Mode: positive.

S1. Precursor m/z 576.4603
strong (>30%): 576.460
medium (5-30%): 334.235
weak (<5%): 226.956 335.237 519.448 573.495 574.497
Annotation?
Best ion formula, uncertain: C35H62NO5+. A better scan would help confirm this. Observed at 10.2 min.

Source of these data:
Organism: Homo sapiens
Acquired on: maXis
Preparation in this study: Feces extracted in 50% MeOH with sulfamethazine, diluted 10x, C18 reversed-phase UHPLC on a Bruker maXis Impact QTOF.
Extract: 50% methanol
Method: C18 RP-UHPLC, Bruker maXis Impact
Material: feces
Clinical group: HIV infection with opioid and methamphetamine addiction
Treatment: with buffer
Project: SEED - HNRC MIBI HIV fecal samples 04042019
